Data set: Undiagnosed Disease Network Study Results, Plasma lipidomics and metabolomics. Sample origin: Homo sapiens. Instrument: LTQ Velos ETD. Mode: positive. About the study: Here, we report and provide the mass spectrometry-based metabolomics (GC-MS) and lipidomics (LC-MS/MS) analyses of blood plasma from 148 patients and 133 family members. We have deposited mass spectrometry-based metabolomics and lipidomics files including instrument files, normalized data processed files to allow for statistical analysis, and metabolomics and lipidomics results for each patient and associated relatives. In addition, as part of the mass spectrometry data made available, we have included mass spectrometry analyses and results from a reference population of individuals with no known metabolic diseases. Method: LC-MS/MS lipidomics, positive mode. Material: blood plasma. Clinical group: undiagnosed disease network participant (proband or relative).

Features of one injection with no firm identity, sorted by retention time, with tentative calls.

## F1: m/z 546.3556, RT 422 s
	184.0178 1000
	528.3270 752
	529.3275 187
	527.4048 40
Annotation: Ion formula C28H53NO7P+; adduct and structure open. A better scan would help confirm this. Much of the strong signal is not assigned to this ion.

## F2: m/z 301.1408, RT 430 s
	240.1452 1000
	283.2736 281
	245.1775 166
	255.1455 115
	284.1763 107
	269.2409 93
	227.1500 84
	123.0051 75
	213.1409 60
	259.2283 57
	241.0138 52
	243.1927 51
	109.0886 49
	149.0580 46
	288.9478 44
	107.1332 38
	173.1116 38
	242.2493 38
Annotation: Ion formula C16H22NaO4+; adduct and structure open. Another ion of the same compound would help confirm this. Much of the strong signal is not assigned to this ion.

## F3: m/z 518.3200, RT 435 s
	459.2491 1000 C21H41NaO7P+
	146.9821 576 C2H5NaO4P+
	518.3225 362 precursor
	313.2744 346 C19H37O3+
Annotation: Tentatively the lipid LPC 16:0 (C24H50NO7P, [M+Na]+).

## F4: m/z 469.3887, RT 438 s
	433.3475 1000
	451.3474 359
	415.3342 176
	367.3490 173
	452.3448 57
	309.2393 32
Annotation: Ion formula probably C28H53O5+. A better scan would help confirm this. Much of the strong signal is not assigned to this ion.

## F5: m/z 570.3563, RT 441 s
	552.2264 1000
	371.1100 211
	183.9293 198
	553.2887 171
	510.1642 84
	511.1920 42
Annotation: Ion formula C30H53NO7P+; adduct and structure open. A better scan would help confirm this. Much of the strong signal is not assigned to this ion.

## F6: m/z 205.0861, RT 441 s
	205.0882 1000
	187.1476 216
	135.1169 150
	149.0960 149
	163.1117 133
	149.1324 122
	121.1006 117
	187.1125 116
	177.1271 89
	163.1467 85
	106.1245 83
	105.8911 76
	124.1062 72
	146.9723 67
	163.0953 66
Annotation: Ion formula probably C12H13O3+. A better scan would help confirm this.

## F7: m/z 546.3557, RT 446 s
	184.0736 1000 C5H15NO4P+
	104.1070 424 C5H14NO+
	546.3564 199 precursor
	528.3453 94 C28H51NO6P+
	146.9821 34
Annotation: Likely the lipid LPC 20:3 (C28H52NO7P, [M+H]+).

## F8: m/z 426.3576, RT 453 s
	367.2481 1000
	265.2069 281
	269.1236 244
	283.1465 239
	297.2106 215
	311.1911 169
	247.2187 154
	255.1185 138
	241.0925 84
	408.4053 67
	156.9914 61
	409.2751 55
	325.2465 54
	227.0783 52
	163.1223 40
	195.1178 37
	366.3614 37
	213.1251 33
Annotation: Ion formula probably C25H48NO4+. A better scan would help confirm this. Much of the strong signal is not assigned to this ion.

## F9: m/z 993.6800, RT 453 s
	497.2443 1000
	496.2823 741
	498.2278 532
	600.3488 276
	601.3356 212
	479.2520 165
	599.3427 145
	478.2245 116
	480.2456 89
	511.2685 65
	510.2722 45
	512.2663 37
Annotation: Ion formula probably C48H101N2O14P2+. What was isolated is the M+2 isotope of that ion.

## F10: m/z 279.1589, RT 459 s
	149.0234 1000 C8H5O3+
	95.0853 73 C7H11+
	109.1013 63 C8H13+
	261.2209 56
	123.1168 52 C9H15+
	262.2244 52
	137.1322 47 C10H17+
Annotation: Tentatively Dibutyl phthalate, CCCCOC(=O)c1ccccc1C(=O)OCCCC or a related isomer (C16H22O4, [M+H]+). Likely class: Benzene and substituted derivatives.
Candidates for C16H22O4 [M+H]+, with the chance of each: Dibutyl phthalate, CCCCOC(=O)c1ccccc1C(=O)OCCCC (50%); Diisobutyl phthalate, CC(C)COC(=O)c1ccccc1C(=O)OCC(C)C (7%); MEHP, CCCCC(CC)COC(=O)c1ccccc1C(=O)O (5%); none of these (38%)

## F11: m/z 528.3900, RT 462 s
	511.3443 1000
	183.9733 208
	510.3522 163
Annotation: Ion formula probably C29H54NO7+. A better scan would help confirm this. Much of the strong signal is not assigned to this ion.

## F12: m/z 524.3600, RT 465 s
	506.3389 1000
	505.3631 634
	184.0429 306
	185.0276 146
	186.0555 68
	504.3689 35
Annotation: Ion formula probably C26H53NO7P+. What was isolated is the M+2 isotope of that ion.

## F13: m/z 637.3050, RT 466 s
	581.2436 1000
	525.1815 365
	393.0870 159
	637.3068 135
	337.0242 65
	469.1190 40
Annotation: Mass differences fit C4H8 to 581.2436. Candidate ion formulas, none certain: C29H49O15+ 0.74; C28H46N4NaO11+ 0.09. The first would be C29H48O15 as [M+H]+. Assuming C29H49O15+: main product ions: 581.2436 C25H41O15+, 525.1815 C21H33O15+, 469.1190 C17H25O15+, 393.0870 C11H21O15+, 337.0242 C7H13O15+. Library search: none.

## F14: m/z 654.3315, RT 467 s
	581.2438 1000 C29H43O8P2+
	637.3070 610 C33H51O8P2+
	598.2704 502 C29H46NO8P2+
	654.3321 495 precursor
	369.1825 471 C19H30O5P+
	525.1817 209 C25H35O8P2+
	542.2070 158 C25H38NO8P2+
	313.1201 76 C15H22O5P+
	523.3573 67 C30H52O5P+
	181.0262 55 C5H10O5P+
	393.0858 52 C15H23O8P2+
	650.8257 40
	283.1140 39
	292.3277 38
	356.7387 38
	266.2018 36
	405.3568 33
	135.8438 33
Annotation: Ion formula probably C33H54NO8P2+. A better scan would help confirm this.

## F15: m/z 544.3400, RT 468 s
	485.2644 1000 C25H42O7P+
	104.1069 450 C5H14NO+
	544.3381 190 precursor
	146.9820 43
Annotation: Likely the lipid LPC 20:4 (C28H50NO7P, [M+H]+).

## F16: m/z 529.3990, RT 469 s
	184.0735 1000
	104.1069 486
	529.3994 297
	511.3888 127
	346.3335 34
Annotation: Mass differences fit H2O to 511.3888. Small ions: 104.1069 C5H14NO+. Candidate ion formulas, none certain: C25H58N2O7P+ 0.23. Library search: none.

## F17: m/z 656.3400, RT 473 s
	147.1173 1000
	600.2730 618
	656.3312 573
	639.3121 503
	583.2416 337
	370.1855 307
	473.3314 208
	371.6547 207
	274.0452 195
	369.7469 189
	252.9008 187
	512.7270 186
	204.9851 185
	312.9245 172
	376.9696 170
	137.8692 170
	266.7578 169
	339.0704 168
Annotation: Mass differences fit NH3 to 639.3121. Small ions: 147.1173 C11H15+. No formula scored well. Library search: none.

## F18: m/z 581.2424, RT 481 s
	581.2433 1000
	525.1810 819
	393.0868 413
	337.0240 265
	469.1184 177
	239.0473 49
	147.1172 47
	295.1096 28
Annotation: Mass differences fit C4H8 to 525.1810. Small ions: 147.1172 C11H15+. Candidate ion formulas, none certain: C29H43O8P2+ 0.21. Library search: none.

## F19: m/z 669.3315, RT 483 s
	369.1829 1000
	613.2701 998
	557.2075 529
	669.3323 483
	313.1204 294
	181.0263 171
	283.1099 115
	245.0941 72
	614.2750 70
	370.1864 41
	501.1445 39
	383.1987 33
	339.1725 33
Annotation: Mass differences fit C4H8 to 613.2701. Candidate ion formulas, none certain: C41H46N2NaO5+ 0.11. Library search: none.

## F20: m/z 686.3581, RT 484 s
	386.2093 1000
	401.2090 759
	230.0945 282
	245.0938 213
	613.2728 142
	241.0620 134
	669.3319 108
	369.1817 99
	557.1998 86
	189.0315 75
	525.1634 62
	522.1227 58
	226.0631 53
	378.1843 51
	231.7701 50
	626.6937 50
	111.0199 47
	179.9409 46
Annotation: Mass differences fit NH3 to 669.3319. Candidate ion formulas, none certain: C43H48N3O5+ 0.51. The first would be C43H47N3O5 as [M+H]+. Assuming C43H48N3O5+: main product ions: 669.3319 C43H45N2O5+, 613.2728 C39H37N2O5+, 401.2090 C22H29N2O5+, 378.1843 C27H24NO+, 369.1817 C21H25N2O4+, 241.0620 C13H9N2O3+, 111.0199 C4H3N2O2+. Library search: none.

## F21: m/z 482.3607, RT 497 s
	104.1070 1000 C5H14NO+
	482.3607 614 precursor
	184.0737 199 C5H15NO4P+
	125.0001 42 C2H6O4P+
Annotation: Likely the lipid LPC O-16:0 (C24H52NO6P, [M+H]+).

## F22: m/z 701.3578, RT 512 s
	401.2089 1000 C20H34O6P+
	245.0939 382 C11H18O4P+
	241.0627 219 C11H14O4P+
	189.0313 140 C7H10O4P+
	301.1566 32
Annotation: Ion formula probably C35H59O10P2+.

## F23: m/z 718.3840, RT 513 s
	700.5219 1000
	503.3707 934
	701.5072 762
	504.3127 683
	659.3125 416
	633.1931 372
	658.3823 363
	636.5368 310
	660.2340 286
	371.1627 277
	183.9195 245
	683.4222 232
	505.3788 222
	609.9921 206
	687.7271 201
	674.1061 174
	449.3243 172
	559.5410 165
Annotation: Ion formula probably C35H62NO10P2+. Another ion of the same compound would help confirm this.

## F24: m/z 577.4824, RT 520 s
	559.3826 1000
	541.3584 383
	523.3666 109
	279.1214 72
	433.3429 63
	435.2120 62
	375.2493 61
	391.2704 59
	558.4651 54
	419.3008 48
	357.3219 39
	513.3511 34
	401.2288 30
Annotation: Ion formula C36H65O5+; adduct and structure open. A better scan would help confirm this. Much of the strong signal is not assigned to this ion.

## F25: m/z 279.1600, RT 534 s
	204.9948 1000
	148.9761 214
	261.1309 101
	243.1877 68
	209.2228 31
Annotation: Ion formula C16H23O4+; adduct and structure open. A better scan would help confirm this. Much of the strong signal is not assigned to this ion.
